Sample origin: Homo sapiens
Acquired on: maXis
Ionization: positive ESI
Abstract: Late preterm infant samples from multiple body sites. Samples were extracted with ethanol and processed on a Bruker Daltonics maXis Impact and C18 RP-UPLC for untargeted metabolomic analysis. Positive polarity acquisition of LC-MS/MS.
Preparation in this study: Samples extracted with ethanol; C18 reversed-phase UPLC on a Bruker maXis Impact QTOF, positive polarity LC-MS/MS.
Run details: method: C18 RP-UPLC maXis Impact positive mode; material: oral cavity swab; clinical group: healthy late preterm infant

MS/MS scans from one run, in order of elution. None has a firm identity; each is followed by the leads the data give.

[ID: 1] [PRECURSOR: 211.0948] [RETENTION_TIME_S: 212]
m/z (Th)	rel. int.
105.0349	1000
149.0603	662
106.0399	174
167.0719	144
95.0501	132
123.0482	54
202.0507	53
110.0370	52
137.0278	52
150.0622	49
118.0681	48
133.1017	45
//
[M+H]+ of C11H14O4, probably 2-(2-Hydroxyethoxy)ethyl benzoate, O=C(OCCOCCO)c1ccccc1. Class: Benzene and substituted derivatives. Estimated probability 0.74.
Peaks: 167.0719 C9H11O3+ (C2H4O lost); 149.0603 C9H9O2+ (*CCOC(=O)c1ccccc1); 133.1017 C10H13+ (CH2O4 lost); 105.0349 C7H5O+ benzoyl; 95.0501 C6H7O+
Candidates for C11H14O4 [M+H]+, with the chance of each: 2-(2-Hydroxyethoxy)ethyl benzoate, O=C(OCCOCCO)c1ccccc1: 0.74; other: 0.26

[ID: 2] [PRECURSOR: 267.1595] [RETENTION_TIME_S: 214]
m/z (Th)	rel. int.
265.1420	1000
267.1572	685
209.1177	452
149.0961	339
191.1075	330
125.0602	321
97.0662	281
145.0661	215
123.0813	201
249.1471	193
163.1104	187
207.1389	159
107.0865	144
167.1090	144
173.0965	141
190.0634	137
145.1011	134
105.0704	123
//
Ion formula C15H23O4+; adduct and structure open. Estimated probability 0.99.
Peaks: 267.1572 C15H23O4+ (precursor); 249.1471 C15H21O3+ (H2O lost); 209.1177 C12H17O3+ (C3H6O lost); 207.1389 C13H19O2+ (C2H4O2 lost); 191.1075 C12H15O2+ (C3H8O2 lost); 173.0965 C12H13O+ (C3H10O3 lost); 167.1090 C10H15O2+; 163.1104 C11H15O+; 149.0961 C10H13O+; 145.1011 C11H13+; 145.0661 C10H9O+; 125.0602 C7H9O2+; 123.0813 C8H11O+; 107.0865 C8H11+; 105.0704 C8H9+; 97.0662 C6H9O+

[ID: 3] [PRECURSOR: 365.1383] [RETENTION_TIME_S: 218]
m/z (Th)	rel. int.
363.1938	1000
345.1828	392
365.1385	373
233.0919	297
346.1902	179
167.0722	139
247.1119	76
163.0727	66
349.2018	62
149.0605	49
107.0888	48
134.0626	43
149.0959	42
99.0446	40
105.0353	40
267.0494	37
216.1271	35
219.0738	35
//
Tentative composition C20H22NaO5+. A better scan would help confirm this. Much of the strong signal is not assigned to this ion.

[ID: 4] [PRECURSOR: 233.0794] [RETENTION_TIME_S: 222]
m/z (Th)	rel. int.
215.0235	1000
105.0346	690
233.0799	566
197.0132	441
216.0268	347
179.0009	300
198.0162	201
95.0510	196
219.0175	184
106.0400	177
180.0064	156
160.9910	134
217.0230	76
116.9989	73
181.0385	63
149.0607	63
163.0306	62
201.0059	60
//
Ion formula C11H14NaO4+; adduct and structure open. Another ion of the same compound would help confirm this. Much of the strong signal is not assigned to this ion.

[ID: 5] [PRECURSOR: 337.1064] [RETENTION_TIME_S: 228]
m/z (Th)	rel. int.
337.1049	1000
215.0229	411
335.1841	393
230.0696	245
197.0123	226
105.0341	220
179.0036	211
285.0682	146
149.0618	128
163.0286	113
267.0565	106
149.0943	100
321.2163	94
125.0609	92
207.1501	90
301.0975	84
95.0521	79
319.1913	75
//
Tentative composition C18H18NaO5+. A better scan would help confirm this.

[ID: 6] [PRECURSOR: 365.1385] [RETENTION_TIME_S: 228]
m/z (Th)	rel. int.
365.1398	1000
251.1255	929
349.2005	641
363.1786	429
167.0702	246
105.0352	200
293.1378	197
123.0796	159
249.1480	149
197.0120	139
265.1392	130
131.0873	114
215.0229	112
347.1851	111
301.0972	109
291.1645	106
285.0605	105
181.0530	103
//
Tentative composition C20H22NaO5+. A better scan would help confirm this.

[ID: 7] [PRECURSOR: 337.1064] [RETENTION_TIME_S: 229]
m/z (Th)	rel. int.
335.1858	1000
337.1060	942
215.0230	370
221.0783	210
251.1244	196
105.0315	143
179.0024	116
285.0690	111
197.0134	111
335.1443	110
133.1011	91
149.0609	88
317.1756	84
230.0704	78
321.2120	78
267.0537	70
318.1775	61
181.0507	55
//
Tentative composition C18H18NaO5+. A better scan would help confirm this.

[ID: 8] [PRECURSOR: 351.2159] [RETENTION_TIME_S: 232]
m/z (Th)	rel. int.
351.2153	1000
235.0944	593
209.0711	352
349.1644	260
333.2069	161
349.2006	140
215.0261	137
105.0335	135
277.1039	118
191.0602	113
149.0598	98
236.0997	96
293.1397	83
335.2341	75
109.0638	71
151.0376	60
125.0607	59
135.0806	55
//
Ion formula C20H31O5+; adduct and structure open. A better scan would help confirm this.

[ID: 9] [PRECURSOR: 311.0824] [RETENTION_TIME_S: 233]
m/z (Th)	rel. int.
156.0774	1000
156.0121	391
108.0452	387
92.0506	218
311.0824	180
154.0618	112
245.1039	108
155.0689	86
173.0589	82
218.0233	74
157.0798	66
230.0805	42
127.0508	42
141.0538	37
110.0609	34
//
[M+H]+ of C12H14N4O4S, probably Sulfadimethoxine, COc1cc(NS(=O)(=O)c2ccc(N)cc2)nc(OC)n1. Class: Benzene and substituted derivatives. Estimated probability 0.79.
Peaks: 311.0824 C12H15N4O4S+ (precursor); 245.1039 C12H13N4O2+ (H2O2S lost); 218.0233 C6H8N3O4S+ (*S(=O)(=O)Nc1cc(OC)nc(OC)n1); 156.0774 C6H10N3O2+ (*Nc1cc(OC)nc(OC)n1); 156.0121 C6H6NO2S+ (*S(=O)(=O)c1ccc(N)cc1); 154.0618 C6H8N3O2+ (*Nc1cc(OC)nc(OC)n1); 127.0508 C5H7N2O2+; 108.0452 C6H6NO+; 92.0506 C6H6N+ (*c1ccc(N)cc1)
Candidates for C12H14N4O4S [M+H]+, with the chance of each: Sulfadimethoxine, COc1cc(NS(=O)(=O)c2ccc(N)cc2)nc(OC)n1: 0.79; sulphamoprine, COc1cc(OC)nc(NS(=O)(=O)c2ccc(N)cc2)n1: 0.09; Sulfadoxine, COc1ncnc(NS(=O)(=O)c2ccc(N)cc2)c1OC: 0.05; other: 0.07

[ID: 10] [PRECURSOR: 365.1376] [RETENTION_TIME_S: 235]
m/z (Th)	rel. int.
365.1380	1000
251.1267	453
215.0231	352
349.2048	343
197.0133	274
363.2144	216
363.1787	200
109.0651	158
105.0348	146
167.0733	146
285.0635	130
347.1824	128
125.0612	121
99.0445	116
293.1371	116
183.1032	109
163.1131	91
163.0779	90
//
Ion formula C20H22NaO5+; adduct and structure open. Another ion of the same compound would help confirm this.

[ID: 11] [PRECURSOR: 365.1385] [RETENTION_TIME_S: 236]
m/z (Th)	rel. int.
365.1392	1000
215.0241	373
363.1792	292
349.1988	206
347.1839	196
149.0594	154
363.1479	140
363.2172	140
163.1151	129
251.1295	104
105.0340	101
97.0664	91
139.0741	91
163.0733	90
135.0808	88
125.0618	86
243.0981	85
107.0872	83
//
Tentative composition C20H22NaO5+. Another ion of the same compound would help confirm this.

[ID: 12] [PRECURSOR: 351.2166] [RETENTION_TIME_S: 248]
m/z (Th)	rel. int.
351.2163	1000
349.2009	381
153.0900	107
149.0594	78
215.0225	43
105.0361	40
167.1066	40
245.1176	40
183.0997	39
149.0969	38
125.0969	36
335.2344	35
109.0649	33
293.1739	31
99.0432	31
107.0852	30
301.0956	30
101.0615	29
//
Tentative composition C20H31O5+.

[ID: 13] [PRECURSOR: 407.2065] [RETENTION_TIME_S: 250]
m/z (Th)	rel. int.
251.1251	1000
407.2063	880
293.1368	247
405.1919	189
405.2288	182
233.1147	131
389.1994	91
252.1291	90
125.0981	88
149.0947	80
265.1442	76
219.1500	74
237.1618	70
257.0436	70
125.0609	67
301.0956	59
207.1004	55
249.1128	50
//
Tentative composition C22H31O7+. A better scan would help confirm this.

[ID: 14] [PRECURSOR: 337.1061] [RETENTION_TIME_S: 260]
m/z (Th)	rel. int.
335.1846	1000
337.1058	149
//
Tentative composition C18H18NaO5+. A better scan would help confirm this. Much of the strong signal is not assigned to this ion.

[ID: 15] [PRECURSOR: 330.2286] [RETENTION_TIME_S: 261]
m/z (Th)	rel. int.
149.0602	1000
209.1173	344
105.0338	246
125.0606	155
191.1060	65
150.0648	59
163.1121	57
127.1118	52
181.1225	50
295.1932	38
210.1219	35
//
Tentative composition C17H32NO5+. A better scan would help confirm this. Estimated probability 0.70.
Peaks: 181.1225 C11H17O2+; 163.1121 C11H15O+; 149.0602 C9H9O2+; 127.1118 C8H15O+; 125.0606 C7H9O2+; 105.0338 C7H5O+

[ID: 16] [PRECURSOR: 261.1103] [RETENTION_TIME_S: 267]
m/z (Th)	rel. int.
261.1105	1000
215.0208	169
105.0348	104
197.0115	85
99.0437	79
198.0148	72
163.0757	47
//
Tentative composition C13H18NaO4+. Another ion of the same compound would help confirm this.

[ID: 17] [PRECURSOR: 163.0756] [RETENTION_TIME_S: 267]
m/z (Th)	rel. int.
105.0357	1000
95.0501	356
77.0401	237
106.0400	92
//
Ion formula C10H11O2+; adduct and structure open. Much of the strong signal is not assigned to this ion.

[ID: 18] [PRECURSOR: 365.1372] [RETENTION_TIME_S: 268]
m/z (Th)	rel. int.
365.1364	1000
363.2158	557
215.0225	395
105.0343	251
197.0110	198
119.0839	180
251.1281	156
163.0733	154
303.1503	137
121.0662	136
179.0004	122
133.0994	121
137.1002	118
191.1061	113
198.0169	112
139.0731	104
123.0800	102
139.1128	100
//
Ion formula C20H22NaO5+; adduct and structure open. Another ion of the same compound would help confirm this.

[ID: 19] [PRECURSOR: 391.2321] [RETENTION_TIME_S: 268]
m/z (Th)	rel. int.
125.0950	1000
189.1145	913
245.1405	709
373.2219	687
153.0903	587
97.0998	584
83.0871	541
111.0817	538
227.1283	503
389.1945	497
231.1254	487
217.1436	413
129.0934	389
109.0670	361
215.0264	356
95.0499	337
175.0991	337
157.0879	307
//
Tentative composition C19H35O8+.
Peaks: 373.2219 C19H33O7+ (H2O lost); 245.1405 C12H21O5+; 231.1254 C11H19O5+; 227.1283 C12H19O4+; 217.1436 C11H21O4+; 189.1145 C9H17O4+; 157.0879 C8H13O3+; 153.0903 C9H13O2+; 125.0950 C8H13O+; 111.0817 C7H11O+; 97.0998 C7H13+; 95.0499 C6H7O+; 83.0871 C6H11+

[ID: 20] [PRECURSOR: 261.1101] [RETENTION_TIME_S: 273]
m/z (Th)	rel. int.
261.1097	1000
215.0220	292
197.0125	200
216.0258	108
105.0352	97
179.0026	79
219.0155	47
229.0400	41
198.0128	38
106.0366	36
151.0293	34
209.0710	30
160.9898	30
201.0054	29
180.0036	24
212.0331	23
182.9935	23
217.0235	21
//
Tentative composition C13H18NaO4+. Another ion of the same compound would help confirm this.

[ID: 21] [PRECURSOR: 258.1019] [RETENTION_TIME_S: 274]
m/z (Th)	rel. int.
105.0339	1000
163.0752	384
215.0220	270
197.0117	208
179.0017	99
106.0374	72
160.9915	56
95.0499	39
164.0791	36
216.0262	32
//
Reads as calcium adduct ion (CaC10H20NO4+). Estimated probability 0.52.

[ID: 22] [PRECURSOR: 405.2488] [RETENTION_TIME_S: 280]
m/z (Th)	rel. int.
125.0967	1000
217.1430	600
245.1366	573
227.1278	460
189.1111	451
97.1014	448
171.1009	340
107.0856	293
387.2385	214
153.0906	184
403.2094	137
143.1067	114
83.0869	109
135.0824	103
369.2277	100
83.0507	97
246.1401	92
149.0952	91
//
Tentative composition C20H37O8+.
Peaks: 387.2385 C20H35O7+ (H2O lost); 369.2277 C20H33O6+ (2 H2O lost); 245.1366 C12H21O5+; 227.1278 C12H19O4+; 217.1430 C11H21O4+; 189.1111 C9H17O4+; 171.1009 C9H15O3+; 153.0906 C9H13O2+; 149.0952 C10H13O+; 143.1067 C8H15O2+; 135.0824 C9H11O+; 125.0967 C8H13O+; 107.0856 C8H11+; 97.1014 C7H13+; 83.0869 C6H11+; 83.0507 C5H7O+

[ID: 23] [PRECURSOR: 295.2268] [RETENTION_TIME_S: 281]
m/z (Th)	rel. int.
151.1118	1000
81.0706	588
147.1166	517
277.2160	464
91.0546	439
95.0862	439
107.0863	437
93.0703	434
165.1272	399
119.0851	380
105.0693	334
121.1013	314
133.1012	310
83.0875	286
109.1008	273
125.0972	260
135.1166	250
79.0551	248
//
Tentative composition C18H31O3+. Estimated probability 0.80.
Peaks: 277.2160 C18H29O2+ (H2O lost); 165.1272 C11H17O+; 151.1118 C10H15O+; 147.1166 C11H15+; 135.1166 C10H15+; 133.1012 C10H13+; 125.0972 C8H13O+; 121.1013 C9H13+; 119.0851 C9H11+; 109.1008 C8H13+; 107.0863 C8H11+; 105.0693 C8H9+; 95.0862 C7H11+; 93.0703 C7H9+; 91.0546 C7H7+; 83.0875 C6H11+; 81.0706 C6H9+; 79.0551 C6H7+

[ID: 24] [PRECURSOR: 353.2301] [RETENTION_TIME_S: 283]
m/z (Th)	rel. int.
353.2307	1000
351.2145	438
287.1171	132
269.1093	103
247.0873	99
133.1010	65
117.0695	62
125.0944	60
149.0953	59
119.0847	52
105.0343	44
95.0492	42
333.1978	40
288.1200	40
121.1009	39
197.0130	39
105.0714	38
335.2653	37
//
Tentative composition C20H33O5+.

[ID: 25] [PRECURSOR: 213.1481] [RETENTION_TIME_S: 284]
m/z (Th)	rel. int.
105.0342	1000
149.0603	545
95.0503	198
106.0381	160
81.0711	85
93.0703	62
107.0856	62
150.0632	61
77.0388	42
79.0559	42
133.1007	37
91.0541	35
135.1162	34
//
Tentative composition C12H21O3+. A better scan would help confirm this. Estimated probability 0.69.
Peaks: 107.0856 C8H11+; 105.0342 C7H5O+; 95.0503 C6H7O+; 93.0703 C7H9+; 81.0711 C6H9+; 79.0559 C6H7+; 77.0388 C6H5+
